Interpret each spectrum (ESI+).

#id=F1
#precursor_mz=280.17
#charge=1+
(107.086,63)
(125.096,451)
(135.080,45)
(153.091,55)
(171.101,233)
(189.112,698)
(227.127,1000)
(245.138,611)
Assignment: Low-mass fragments fit 107.086 C8H11+. Observed at 161 s.

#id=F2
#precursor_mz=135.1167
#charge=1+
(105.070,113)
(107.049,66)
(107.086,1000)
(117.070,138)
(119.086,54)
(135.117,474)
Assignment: Low-mass fragments fit 119.086 C9H11+, 107.086 C8H11+, 105.070 C8H9+. Observed at 158 s.

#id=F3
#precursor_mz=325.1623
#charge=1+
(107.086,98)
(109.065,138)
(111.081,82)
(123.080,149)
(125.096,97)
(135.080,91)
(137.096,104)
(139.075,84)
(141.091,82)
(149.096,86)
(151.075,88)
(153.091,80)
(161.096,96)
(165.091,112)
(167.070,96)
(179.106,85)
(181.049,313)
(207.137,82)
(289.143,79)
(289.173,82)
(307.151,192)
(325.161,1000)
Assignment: Low-mass fragments fit 149.096 C10H13O+, 141.091 C8H13O2+, 137.096 C9H13O+, 135.080 C9H11O+, 125.096 C8H13O+, 123.080 C8H11O+, 111.081 C7H11O+, 109.065 C7H9O+, 107.086 C8H11+. Observed at 151 s.

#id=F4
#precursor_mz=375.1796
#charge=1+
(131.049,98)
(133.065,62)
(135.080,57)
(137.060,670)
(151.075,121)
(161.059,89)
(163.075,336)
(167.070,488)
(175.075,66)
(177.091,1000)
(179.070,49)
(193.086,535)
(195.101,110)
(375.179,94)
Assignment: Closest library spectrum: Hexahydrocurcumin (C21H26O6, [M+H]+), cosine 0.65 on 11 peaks; too weak to name it. Low-mass fragments fit 135.080 C9H11O+. Observed at 167 s.

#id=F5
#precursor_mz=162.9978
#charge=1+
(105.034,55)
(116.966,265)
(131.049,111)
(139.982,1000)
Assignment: Likely inorganic or metal-containing ion. Observed at 167 s.

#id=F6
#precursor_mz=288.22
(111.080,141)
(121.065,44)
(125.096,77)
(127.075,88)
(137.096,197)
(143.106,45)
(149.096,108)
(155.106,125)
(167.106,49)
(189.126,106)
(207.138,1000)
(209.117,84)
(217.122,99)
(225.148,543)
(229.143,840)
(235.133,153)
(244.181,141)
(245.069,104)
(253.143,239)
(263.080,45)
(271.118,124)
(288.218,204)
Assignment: Not annotated. Observed at 160 s.

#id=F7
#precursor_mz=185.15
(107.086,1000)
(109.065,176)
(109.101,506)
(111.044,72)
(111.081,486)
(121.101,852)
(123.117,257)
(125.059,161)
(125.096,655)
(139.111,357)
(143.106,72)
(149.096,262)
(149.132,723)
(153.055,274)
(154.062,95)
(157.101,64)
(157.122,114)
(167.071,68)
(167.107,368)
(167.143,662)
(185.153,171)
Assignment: Low-mass fragments fit 139.111 C9H15O+. Observed at 163 s.

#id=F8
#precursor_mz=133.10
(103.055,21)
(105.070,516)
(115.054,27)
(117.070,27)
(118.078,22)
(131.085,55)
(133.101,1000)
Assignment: Low-mass fragments fit 131.085 C10H11+, 117.070 C9H9+, 105.070 C8H9+. Observed at 152 s.

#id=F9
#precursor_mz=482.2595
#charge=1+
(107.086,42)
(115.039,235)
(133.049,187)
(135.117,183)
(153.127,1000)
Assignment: Low-mass fragments fit 153.127 C10H17O+, 135.117 C10H15+, 115.039 C5H7O3+. Observed at 158 s.

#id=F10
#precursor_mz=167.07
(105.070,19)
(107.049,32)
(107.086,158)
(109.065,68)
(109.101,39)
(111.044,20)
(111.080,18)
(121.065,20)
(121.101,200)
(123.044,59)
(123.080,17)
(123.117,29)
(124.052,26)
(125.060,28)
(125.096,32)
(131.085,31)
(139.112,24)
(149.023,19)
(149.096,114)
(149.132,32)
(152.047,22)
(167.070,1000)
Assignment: Low-mass fragments fit 125.060 C7H9O2+, 123.080 C8H11O+, 123.044 C7H7O2+, 121.065 C8H9O+, 111.080 C7H11O+, 111.044 C6H7O2+, 109.065 C7H9O+, 107.086 C8H11+, 107.049 C7H7O+, 105.070 C8H9+. Observed at 165 s.

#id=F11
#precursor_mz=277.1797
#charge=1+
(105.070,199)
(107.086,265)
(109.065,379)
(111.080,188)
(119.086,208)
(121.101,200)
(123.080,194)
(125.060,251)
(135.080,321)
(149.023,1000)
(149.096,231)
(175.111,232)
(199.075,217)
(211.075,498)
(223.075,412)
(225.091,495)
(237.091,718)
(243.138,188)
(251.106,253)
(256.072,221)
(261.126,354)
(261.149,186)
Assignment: Low-mass fragments fit 125.060 C7H9O2+, 123.080 C8H11O+, 119.086 C9H11+, 111.080 C7H11O+, 109.065 C7H9O+, 107.086 C8H11+, 105.070 C8H9+. Observed at 168 s.

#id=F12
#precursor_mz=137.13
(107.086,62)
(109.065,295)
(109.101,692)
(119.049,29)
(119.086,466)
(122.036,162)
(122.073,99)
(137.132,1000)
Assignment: No annotation. Observed at 166 s.

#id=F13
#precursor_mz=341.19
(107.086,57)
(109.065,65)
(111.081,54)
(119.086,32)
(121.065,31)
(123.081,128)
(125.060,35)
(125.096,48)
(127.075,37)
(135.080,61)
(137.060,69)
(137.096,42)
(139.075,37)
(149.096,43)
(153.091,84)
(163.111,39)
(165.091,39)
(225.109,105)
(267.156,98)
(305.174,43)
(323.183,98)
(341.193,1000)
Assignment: Low-mass fragments fit 149.096 C10H13O+, 137.096 C9H13O+, 135.080 C9H11O+, 127.075 C7H11O2+, 125.096 C8H13O+, 125.060 C7H9O2+, 123.081 C8H11O+, 121.065 C8H9O+, 119.086 C9H11+, 111.081 C7H11O+, 109.065 C7H9O+, 107.086 C8H11+. Observed at 150 s.

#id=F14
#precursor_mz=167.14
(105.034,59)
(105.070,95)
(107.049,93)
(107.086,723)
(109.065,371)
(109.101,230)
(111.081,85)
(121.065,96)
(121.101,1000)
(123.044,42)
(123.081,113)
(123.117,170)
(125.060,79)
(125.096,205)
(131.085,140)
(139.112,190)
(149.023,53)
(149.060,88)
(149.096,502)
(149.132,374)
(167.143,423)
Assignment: Low-mass fragments fit 123.117 C9H15+, 109.101 C8H13+, 107.086 C8H11+. Observed at 154 s.

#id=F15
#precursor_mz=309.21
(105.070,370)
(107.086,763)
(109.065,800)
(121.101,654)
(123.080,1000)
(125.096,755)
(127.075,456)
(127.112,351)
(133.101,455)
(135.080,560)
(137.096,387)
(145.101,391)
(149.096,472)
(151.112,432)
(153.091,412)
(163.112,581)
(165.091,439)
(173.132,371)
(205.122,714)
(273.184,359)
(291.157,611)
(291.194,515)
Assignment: Low-mass fragments fit 173.132 C13H17+, 145.101 C11H13+, 133.101 C10H13+, 109.065 C7H9O+, 107.086 C8H11+, 105.070 C8H9+. Observed at 170 s.

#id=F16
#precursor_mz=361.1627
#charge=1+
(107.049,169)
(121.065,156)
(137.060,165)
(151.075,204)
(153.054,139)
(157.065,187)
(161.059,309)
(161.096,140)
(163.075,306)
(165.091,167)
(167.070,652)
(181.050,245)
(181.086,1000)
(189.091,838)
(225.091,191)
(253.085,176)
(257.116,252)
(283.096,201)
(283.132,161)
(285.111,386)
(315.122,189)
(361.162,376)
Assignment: Possibly a dimer of the ion at 181.086. Low-mass fragments fit 121.065 C8H9O+, 107.049 C7H7O+. Observed at 158 s.

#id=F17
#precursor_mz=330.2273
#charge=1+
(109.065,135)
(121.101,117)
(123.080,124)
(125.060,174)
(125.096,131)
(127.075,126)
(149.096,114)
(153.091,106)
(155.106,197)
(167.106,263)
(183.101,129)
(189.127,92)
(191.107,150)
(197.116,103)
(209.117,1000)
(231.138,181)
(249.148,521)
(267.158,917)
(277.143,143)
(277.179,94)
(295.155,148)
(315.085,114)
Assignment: Low-mass fragments fit 127.075 C7H11O2+, 125.096 C8H13O+, 125.060 C7H9O2+, 123.080 C8H11O+, 109.065 C7H9O+. Observed at 159 s.

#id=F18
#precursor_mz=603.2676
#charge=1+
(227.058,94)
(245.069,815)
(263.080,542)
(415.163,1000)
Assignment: Unknown. Observed at 165 s.

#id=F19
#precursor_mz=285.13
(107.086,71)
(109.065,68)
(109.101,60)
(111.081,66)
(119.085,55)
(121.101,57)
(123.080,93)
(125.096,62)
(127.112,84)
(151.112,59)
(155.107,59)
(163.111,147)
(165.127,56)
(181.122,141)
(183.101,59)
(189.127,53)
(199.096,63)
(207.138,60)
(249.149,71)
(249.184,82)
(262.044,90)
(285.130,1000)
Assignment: Low-mass fragments fit 155.107 C9H15O2+, 127.112 C8H15O+, 125.096 C8H13O+, 123.080 C8H11O+, 119.085 C9H11+, 111.081 C7H11O+, 109.101 C8H13+, 109.065 C7H9O+, 107.086 C8H11+. Observed at 156 s.

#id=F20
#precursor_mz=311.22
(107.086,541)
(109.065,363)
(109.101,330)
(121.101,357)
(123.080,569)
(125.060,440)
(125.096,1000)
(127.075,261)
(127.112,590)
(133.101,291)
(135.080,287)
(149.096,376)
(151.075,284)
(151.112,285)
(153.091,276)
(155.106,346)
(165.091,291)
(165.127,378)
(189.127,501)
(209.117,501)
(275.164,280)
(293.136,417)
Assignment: Low-mass fragments fit 165.127 C11H17O+, 151.112 C10H15O+, 133.101 C10H13+, 127.112 C8H15O+, 127.075 C7H11O2+, 125.096 C8H13O+, 125.060 C7H9O2+, 123.080 C8H11O+, 109.101 C8H13+, 109.065 C7H9O+, 107.086 C8H11+. Observed at 150 s.

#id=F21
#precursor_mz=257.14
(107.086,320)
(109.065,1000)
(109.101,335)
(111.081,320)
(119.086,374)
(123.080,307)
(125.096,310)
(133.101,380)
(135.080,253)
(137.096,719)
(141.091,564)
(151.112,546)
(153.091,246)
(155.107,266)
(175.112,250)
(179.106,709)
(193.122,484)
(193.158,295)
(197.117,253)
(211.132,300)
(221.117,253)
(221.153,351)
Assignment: Low-mass fragments fit 155.107 C9H15O2+, 151.112 C10H15O+, 141.091 C8H13O2+, 137.096 C9H13O+, 135.080 C9H11O+, 133.101 C10H13+, 125.096 C8H13O+, 123.080 C8H11O+, 119.086 C9H11+, 111.081 C7H11O+, 109.101 C8H13+, 109.065 C7H9O+, 107.086 C8H11+. Observed at 164 s.

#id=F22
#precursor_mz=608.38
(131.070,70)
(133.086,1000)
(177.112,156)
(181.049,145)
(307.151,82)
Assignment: Low-mass fragments fit 133.086 C6H13O3+, 131.070 C6H11O3+. Observed at 162 s.

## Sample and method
The study covers: Homo sapiens, Felis catus
MS platform: qExactive
Sample: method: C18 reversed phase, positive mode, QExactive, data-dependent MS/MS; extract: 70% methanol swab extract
Data set: Fermentation Festival Samples GNPS
Tags: Fermentation
